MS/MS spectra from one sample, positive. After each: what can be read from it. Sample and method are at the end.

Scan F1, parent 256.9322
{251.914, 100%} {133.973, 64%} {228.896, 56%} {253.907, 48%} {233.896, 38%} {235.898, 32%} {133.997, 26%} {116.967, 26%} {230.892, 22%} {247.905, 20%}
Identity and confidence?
Best ion formula, uncertain: C4H9Cl3O4P+. Some main peaks are unassigned, so the spectrum may be mixed. RT 13.9 min.

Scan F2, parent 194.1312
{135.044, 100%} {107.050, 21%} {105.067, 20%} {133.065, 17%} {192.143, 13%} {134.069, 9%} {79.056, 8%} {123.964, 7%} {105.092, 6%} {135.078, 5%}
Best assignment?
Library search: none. Formula candidates: C8H21NO2P+ (53% of fragment height). Small ions: 79.056 C6H7+. RT 15.0 min.

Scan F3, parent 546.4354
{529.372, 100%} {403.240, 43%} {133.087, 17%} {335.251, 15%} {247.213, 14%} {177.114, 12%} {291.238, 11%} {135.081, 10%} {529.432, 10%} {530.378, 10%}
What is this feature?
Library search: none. No formula scored well. RT 14.6 min.

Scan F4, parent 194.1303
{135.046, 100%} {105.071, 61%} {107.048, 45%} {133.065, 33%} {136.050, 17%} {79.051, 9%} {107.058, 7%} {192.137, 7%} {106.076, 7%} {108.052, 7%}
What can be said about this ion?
Best ion formula, uncertain: C10H16N3O+. This spectrum alone may not be enough to confirm it. (p = 0.72). RT 14.3 min.
Possible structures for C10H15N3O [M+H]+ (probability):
Guanoxyfen, N=C(N)NCCCOc1ccccc1: 28%
N-[2-(1H-imidazol-5-yl)ethyl]-3-methylbut-2-enamide, CC(C)=CC(=O)NCCc1cnc[nH]1: 6%
something else: 66%
Peak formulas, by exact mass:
105.071 = C8H9+ (loss of C2H7N3O)
107.048 = C7H7O+ (loss of C3H9N3)
133.065 = C9H9O+ (loss of CH7N3)

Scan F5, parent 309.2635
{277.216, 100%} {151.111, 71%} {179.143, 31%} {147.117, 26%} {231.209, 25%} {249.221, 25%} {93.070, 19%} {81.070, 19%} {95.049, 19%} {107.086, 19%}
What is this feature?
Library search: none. No formula scored well. Small ions: 107.086 C8H11+. RT 15.0 min.

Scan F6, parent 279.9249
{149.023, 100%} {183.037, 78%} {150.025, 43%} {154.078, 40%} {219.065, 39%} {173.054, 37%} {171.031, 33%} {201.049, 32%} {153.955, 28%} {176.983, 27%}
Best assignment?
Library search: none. No formula scored well. RT 13.7 min.

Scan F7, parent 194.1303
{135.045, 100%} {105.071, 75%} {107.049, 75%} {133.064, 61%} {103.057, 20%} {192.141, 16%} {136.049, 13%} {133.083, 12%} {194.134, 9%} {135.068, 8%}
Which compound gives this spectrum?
Best ion formula, uncertain: C10H16N3O+. This spectrum alone may not be enough to confirm it. (p = 0.71). RT 15.6 min.
Possible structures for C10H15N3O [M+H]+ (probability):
Guanoxyfen, N=C(N)NCCCOc1ccccc1: 28%
N-[2-(1H-imidazol-5-yl)ethyl]-3-methylbut-2-enamide, CC(C)=CC(=O)NCCc1cnc[nH]1: 6%
something else: 66%
Peak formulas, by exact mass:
105.071 = C8H9+ (loss of C2H7N3O)
107.049 = C7H7O+ (loss of C3H9N3)
133.064 = C9H9O+ (loss of CH7N3)

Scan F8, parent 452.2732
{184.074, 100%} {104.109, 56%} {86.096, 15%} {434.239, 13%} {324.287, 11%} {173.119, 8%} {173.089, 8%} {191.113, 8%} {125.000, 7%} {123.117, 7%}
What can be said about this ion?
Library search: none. No formula scored well. Small ions: 104.109 C5H14NO+, 86.096 C5H12N+. RT 13.6 min.

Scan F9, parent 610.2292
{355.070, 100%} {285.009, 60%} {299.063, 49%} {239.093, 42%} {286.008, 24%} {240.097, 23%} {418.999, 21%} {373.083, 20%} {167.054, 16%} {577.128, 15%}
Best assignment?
Likely siloxane background ion. A better scan would help confirm this. (p = 0.88). RT 15.3 min.

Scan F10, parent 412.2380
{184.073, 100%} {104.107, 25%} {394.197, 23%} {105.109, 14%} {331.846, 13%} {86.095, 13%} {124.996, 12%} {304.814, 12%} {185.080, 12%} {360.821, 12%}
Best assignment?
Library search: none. Formula candidates: C21H34NO7+ (49% of fragment height). Small ions: 104.107 C5H14NO+, 86.095 C5H12N+. RT 13.6 min.

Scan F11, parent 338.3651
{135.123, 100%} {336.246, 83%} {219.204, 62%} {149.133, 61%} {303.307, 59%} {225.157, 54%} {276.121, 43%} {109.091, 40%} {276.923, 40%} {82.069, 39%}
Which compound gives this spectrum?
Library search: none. No formula scored well. RT 15.7 min.

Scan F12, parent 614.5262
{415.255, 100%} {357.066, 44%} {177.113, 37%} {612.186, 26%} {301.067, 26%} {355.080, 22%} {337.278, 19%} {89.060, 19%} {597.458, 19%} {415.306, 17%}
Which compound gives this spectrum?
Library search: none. No formula scored well. Small ions: 89.060 C4H9O2+. RT 15.1 min.

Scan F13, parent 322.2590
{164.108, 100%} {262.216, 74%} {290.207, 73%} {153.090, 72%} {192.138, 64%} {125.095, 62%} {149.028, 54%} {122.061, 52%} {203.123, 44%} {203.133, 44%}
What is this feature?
Best ion formula, uncertain: C16H36NO5+. This spectrum alone may not be enough to confirm it. Some main peaks are unassigned, so the spectrum may be mixed. RT 14.6 min.

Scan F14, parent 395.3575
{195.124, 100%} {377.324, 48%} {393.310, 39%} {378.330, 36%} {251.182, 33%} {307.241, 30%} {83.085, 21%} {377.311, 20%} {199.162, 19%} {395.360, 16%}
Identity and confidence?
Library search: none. No formula scored well. Mass differences fit NH3 to 378.330. Small ions: 83.085 C6H11+. RT 15.5 min.

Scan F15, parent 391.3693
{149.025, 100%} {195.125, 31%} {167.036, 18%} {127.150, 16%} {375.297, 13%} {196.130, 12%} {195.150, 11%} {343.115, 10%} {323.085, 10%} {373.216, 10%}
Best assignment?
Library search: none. No formula scored well. Small ions: 127.150 C9H19+. RT 15.5 min.

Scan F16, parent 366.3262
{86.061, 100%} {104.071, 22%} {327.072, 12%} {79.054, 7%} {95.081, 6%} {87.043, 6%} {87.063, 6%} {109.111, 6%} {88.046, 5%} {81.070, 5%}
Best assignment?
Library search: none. No formula scored well. Small ions: 104.071 C4H10NO2+, 87.043 C4H7O2+, 86.061 C4H8NO+. RT 14.6 min.

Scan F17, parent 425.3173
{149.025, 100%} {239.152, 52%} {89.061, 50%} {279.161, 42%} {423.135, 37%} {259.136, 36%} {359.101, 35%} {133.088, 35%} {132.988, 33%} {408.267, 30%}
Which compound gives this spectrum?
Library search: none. No formula scored well. Small ions: 89.061 C4H9O2+. RT 15.4 min.

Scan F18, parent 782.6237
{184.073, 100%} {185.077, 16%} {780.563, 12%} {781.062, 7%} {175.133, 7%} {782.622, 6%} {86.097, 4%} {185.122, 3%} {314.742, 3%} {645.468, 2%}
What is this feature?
Likely formula C45H84NO7P ([M+H]+, ion C45H85NO7P+). Class: Glycerophospholipids. (p = 0.91). RT 15.3 min.
Peak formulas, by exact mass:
86.097 = C5H12N+
175.133 = C9H19O3+
184.073 = C5H15NO4P+

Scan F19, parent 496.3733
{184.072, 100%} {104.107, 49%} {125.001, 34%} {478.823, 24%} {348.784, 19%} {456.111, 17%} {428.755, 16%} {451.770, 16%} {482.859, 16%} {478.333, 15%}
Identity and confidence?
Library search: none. No formula scored well. Small ions: 104.107 C5H14NO+. RT 13.8 min.

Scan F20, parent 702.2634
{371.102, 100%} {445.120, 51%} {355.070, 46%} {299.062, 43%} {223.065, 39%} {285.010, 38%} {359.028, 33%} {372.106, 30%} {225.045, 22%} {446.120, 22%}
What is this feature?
Likely siloxane background ion. (p = 0.95). RT 15.4 min.

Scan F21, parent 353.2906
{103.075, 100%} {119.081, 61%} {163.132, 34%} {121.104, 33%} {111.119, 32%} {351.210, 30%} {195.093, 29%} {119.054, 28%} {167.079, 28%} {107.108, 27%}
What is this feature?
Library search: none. No formula scored well. Small ions: 163.132 C8H19O3+, 111.119 C8H15+. RT 15.3 min.

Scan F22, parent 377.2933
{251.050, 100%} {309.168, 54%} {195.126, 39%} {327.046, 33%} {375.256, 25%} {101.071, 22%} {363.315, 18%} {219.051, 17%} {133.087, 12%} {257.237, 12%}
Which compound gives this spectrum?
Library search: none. No formula scored well. Small ions: 101.071 C4H9N2O+. RT 15.0 min.

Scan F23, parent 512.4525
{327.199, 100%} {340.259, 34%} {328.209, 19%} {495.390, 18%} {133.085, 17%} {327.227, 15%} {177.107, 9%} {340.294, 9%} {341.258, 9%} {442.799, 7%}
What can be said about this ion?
Best ion formula, uncertain: C34H58NO2+. Some main peaks are unassigned, so the spectrum may be mixed. RT 14.8 min.

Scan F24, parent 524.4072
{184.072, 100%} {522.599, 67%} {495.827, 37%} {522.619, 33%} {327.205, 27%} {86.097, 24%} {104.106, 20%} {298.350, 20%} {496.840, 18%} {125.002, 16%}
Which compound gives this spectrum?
Likely formula C27H58NO6P ([M+H]+, ion C27H59NO6P+). RT 14.8 min.

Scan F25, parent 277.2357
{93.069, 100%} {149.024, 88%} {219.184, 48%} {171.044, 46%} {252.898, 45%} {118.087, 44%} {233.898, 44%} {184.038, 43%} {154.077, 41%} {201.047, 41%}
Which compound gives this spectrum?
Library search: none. No formula scored well. RT 14.1 min.

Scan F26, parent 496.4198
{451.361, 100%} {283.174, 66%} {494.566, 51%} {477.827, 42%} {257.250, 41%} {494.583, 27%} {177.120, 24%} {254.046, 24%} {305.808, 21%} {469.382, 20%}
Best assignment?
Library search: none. No formula scored well. Mass differences fit C2H7N to 451.361. RT 15.3 min.

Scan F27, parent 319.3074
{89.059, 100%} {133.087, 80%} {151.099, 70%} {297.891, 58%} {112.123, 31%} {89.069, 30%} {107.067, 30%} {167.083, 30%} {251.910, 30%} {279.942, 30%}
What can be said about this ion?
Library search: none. No formula scored well. Small ions: 89.059 C4H9O2+. RT 14.9 min.

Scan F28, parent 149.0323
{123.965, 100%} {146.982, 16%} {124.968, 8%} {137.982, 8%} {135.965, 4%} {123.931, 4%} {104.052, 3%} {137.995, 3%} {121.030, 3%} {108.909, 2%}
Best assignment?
Likely inorganic or metal-containing ion. (p = 0.80). RT 15.4 min.

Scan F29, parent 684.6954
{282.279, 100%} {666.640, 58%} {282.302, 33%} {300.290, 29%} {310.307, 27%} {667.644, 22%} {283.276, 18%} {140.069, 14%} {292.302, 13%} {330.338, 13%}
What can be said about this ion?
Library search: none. No formula scored well. RT 14.7 min.

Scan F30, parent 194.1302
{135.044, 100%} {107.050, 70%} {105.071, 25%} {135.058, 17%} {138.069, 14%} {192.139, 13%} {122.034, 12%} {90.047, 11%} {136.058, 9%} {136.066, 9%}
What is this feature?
Best ion formula, uncertain: C10H16N3O+. This spectrum alone may not be enough to confirm it. RT 13.8 min.

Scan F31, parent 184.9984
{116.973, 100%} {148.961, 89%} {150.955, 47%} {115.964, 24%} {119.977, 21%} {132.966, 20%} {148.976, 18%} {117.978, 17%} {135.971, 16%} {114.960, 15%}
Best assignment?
Likely inorganic or metal-containing ion. A better scan would help confirm this. (p = 0.78). RT 14.0 min.

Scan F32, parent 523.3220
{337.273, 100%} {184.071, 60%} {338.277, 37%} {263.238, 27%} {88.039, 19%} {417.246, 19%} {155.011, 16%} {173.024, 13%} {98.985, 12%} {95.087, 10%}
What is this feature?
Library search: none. No formula scored well. Small ions: 95.087 C7H11+, 88.039 C3H6NO2+. RT 14.1 min.

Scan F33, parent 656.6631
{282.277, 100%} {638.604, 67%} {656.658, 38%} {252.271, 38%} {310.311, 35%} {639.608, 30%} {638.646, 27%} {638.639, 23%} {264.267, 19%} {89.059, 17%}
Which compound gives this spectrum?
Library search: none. No formula scored well. Mass differences fit H2O to 638.646. Small ions: 89.059 C4H9O2+. RT 15.5 min.

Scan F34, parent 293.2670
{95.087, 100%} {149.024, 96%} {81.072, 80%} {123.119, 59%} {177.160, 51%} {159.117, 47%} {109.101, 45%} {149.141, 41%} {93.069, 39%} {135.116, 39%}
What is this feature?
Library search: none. No formula scored well. Small ions: 149.141 C5H17N4O+. RT 14.8 min.
